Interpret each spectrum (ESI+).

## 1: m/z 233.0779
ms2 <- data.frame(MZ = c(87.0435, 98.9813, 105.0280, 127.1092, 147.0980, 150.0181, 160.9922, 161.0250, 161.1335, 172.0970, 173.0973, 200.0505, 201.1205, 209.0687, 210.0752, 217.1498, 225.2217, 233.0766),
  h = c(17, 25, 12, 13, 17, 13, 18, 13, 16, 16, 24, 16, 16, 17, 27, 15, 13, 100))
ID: Best ion formula, uncertain: C11H14NaO4+. This ion alone may not settle the call. Some main peaks are unassigned, so the spectrum may be mixed. RT = 346 s

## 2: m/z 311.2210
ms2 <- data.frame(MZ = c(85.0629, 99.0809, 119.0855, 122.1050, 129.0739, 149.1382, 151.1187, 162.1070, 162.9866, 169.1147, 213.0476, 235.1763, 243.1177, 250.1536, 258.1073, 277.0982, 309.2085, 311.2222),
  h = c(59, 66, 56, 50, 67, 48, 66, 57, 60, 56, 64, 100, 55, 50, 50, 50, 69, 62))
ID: Best ion formula, uncertain: C18H31O4+. A better scan would help confirm this. Some main peaks are unassigned, so the spectrum may be mixed. RT = 307 s

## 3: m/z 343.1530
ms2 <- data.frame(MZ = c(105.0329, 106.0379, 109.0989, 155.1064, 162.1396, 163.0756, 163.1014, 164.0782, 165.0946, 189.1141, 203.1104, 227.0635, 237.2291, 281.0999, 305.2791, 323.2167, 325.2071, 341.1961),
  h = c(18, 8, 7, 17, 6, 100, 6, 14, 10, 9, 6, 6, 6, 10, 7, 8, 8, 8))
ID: [M+H]+ of C20H22O5; probably Di(propylene glycol) dibenzoate, CC(COCC(C)OC(=O)c1ccccc1)OC(=O)c1ccccc1 or a near isomer. RT = 326 s.
Assigned peaks: 189.1141: C9H17O4+; 163.0756: C10H11O2+; 155.1064: C9H15O2+; 105.0329: C7H5O+
Candidates for C20H22O5 [M+H]+, with the chance of each: Di(propylene glycol) dibenzoate, CC(COCC(C)OC(=O)c1ccccc1)OC(=O)c1ccccc1: 0.43; 2-(2-benzoyloxypropoxy)propyl benzoate, CC(COC(=O)c1ccccc1)OCC(C)OC(=O)c1ccccc1: 0.05; other: 0.52

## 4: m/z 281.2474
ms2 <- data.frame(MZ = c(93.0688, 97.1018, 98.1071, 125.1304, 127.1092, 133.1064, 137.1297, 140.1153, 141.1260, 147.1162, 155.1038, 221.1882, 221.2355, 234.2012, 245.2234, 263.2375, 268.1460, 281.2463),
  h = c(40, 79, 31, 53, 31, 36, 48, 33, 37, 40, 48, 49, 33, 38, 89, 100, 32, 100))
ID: Ion formula C18H33O2+; adduct and structure open. Some main peaks are unassigned, so the spectrum may be mixed. RT = 341 s

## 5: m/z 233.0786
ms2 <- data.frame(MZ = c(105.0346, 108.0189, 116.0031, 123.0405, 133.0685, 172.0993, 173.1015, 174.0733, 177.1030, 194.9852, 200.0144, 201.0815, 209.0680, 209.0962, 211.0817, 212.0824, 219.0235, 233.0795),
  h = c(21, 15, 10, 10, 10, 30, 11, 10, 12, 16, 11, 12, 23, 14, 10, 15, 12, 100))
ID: Best ion formula, uncertain: C11H14NaO4+. This ion alone may not settle the call. RT = 307 s

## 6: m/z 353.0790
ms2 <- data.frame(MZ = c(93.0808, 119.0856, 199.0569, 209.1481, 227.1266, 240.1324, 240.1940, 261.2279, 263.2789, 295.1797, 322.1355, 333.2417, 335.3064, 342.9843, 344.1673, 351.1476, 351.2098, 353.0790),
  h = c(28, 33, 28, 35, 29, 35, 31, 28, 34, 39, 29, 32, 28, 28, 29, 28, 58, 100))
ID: Small ions: 119.0856 C9H11+. RT = 337 s

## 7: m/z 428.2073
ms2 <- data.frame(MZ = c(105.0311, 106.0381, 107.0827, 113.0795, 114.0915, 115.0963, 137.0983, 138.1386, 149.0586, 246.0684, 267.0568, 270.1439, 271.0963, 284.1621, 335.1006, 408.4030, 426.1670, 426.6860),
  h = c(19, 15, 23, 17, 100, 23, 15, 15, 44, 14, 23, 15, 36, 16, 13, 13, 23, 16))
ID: Best ion formula, uncertain: C24H30NO6+. RT = 339 s

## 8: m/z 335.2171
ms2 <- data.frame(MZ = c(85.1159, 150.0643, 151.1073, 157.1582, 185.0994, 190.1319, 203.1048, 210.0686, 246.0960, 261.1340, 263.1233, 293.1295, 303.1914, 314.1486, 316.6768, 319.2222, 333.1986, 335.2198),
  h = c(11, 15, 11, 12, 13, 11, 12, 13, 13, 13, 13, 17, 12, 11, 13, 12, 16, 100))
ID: Best ion formula, uncertain: C18H32NaO4+. This ion alone may not settle the call. RT = 326 s

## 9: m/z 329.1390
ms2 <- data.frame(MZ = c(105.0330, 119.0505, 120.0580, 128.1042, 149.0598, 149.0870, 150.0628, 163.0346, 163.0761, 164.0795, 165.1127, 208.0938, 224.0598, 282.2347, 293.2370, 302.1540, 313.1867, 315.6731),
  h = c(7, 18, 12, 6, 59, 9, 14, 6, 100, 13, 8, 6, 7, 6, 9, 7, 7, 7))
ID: C19H21O5+; most likely C19H20O5 as [M+H]+. No structure assigned. RT = 351 s.
Assigned peaks: 163.0761: C10H11O2+; 149.0598: C9H9O2+; 119.0505: C8H7O+; 105.0330: C7H5O+

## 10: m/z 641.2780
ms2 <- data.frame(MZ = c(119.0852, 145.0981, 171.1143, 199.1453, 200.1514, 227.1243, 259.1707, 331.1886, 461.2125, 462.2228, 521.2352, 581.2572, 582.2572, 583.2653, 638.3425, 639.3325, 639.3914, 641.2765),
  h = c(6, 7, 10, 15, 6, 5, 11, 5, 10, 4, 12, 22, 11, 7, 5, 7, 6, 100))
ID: Precursor loses C2H4O2 to 581.2572, C6H12O6 to 461.2125. RT = 325 s

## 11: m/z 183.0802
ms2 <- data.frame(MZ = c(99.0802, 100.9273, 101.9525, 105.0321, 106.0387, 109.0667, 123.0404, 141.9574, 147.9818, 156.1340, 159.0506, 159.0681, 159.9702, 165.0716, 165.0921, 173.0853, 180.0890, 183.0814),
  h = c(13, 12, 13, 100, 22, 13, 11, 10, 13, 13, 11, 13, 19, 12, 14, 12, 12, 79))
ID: Best ion formula, uncertain: C13H11O+. RT = 311 s

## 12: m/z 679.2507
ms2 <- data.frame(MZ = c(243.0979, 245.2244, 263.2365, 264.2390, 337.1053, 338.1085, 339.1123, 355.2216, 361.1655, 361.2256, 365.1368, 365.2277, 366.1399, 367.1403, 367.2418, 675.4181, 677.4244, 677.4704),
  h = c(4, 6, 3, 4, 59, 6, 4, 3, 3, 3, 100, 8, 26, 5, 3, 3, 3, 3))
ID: Best ion formula, uncertain: C38H40NaO10+. This ion alone may not settle the call. RT = 341 s.
Assigned peaks: 243.0979: C13H16NaO3+

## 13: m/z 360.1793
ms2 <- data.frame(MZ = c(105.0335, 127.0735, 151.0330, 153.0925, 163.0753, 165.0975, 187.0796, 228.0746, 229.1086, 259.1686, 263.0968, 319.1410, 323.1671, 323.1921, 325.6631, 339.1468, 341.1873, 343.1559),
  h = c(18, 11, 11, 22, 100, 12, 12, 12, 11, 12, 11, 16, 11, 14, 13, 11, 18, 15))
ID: Best ion formula, uncertain: C20H26NO5+. A better scan would help confirm this. RT = 309 s.
Assigned peaks: 343.1559: C20H23O5+ (loss of NH3); 259.1686: C17H23O2+; 229.1086: C11H17O5+; 163.0753: C10H11O2+; 153.0925: C9H13O2+; 105.0335: C7H5O+
Candidates for C20H22O5 [M+NH4]+, with the chance of each: Di(propylene glycol) dibenzoate, CC(COCC(C)OC(=O)c1ccccc1)OC(=O)c1ccccc1: 0.30; 3-(2-benzoyloxypropoxy)propyl benzoate, CC(COCCCOC(=O)c1ccccc1)OC(=O)c1ccccc1: 0.10; 2-(2-benzoyloxypropoxy)propyl benzoate, CC(COC(=O)c1ccccc1)OCC(C)OC(=O)c1ccccc1: 0.03; other: 0.57

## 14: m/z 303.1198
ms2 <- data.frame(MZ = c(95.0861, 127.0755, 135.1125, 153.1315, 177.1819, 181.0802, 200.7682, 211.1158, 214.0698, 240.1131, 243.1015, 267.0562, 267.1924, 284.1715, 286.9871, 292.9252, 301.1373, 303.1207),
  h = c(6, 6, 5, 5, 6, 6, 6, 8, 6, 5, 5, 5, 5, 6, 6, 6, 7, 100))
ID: Best ion formula, uncertain: C15H20NaO5+. This ion alone may not settle the call. RT = 311 s

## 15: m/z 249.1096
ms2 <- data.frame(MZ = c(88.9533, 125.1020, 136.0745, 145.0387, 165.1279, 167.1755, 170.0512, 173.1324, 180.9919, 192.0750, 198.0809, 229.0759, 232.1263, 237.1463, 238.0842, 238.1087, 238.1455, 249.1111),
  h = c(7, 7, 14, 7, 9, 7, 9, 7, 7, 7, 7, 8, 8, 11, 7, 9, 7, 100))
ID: Best ion formula, uncertain: C12H18NaO4+. A better scan would help confirm this. RT = 313 s

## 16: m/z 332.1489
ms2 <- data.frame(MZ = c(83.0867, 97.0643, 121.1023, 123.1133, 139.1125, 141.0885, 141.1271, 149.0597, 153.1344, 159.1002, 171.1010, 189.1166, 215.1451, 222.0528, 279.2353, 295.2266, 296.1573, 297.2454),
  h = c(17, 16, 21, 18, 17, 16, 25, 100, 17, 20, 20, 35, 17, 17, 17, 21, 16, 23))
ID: Best ion formula, uncertain: C18H22NO5+. RT = 307 s.
Assigned peaks: 215.1451: C15H19O+; 171.1010: C9H15O3+; 159.1002: C8H15O3+; 149.0597: C9H9O2+; 141.1271: C9H17O+; 139.1125: C9H15O+; 121.1023: C9H13+; 97.0643: C6H9O+; 83.0867: C6H11+

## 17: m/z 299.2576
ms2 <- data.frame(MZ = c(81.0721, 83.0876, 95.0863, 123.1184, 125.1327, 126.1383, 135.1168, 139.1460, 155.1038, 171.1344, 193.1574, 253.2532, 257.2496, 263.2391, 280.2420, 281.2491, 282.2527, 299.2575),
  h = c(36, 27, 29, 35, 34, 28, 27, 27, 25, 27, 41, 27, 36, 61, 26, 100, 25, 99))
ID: Ion formula C18H35O3+; adduct and structure open. RT = 341 s

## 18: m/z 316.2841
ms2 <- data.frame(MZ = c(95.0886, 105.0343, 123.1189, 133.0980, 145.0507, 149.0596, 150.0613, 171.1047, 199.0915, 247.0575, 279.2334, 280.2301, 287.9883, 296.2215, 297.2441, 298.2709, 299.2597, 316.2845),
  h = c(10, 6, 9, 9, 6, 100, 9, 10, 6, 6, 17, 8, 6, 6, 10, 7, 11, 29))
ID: Best ion formula, uncertain: C18H38NO3+. RT = 311 s

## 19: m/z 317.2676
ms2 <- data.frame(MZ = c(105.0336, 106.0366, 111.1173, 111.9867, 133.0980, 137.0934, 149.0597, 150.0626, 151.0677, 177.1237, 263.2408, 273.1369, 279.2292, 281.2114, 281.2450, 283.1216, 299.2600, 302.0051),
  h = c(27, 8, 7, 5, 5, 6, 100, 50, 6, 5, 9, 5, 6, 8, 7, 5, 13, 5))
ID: Ion formula C18H37O4+; adduct and structure open. A better scan would help confirm this. RT = 329 s

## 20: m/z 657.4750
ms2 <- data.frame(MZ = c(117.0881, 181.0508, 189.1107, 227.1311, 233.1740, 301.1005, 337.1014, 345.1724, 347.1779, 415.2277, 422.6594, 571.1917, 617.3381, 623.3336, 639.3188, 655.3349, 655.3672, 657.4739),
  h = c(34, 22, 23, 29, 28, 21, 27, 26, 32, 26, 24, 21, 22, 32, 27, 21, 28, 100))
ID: Best ion formula, uncertain: C33H69O12+. The call may need more than this one scan. Some main peaks are unassigned, so the spectrum may be mixed. RT = 329 s

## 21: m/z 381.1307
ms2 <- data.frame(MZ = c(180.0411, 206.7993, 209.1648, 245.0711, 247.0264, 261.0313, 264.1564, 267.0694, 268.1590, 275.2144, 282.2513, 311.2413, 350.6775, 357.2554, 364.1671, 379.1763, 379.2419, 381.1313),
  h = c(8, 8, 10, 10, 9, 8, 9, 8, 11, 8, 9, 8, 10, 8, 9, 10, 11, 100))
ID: Best ion formula, uncertain: C20H22NaO6+. This ion alone may not settle the call. RT = 341 s

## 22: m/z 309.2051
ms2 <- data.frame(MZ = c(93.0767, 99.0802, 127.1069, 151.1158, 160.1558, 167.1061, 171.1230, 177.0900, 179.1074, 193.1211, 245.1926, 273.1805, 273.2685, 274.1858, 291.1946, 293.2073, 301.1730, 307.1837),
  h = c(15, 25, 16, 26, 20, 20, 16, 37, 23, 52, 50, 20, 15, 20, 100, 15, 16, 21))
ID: Best ion formula, uncertain: C18H29O4+. Some main peaks are unassigned, so the spectrum may be mixed. RT = 326 s

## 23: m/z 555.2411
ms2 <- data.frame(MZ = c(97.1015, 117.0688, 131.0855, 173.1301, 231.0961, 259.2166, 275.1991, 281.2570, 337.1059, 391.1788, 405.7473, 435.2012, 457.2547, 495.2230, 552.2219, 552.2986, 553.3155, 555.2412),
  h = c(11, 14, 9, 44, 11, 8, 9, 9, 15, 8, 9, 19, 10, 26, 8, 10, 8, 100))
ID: Precursor loses C2H4O2 to 495.2230. Small ions: 97.1015 C7H13+. RT = 316 s

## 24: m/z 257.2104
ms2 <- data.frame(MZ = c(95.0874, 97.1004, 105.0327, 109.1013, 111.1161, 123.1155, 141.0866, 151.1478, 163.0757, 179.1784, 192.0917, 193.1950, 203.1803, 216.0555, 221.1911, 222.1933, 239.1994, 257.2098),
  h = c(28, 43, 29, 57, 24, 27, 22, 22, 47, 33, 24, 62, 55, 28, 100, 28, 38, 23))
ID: Best ion formula, uncertain: C15H29O3+. RT = 343 s

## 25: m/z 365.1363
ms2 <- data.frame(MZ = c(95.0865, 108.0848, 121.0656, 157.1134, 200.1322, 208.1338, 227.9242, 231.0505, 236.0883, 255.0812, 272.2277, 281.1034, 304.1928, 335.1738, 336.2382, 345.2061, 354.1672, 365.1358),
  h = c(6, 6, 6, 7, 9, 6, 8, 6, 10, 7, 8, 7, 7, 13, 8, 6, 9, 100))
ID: Ion formula C20H22NaO5+; adduct and structure open. This ion alone may not settle the call. RT = 344 s

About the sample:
Species: Homo sapiens
Mass spectrometer: maXis (Bruker Daltonics maXis series)
Preparation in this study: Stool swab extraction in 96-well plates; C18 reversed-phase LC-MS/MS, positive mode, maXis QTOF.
Material: human stool
Project: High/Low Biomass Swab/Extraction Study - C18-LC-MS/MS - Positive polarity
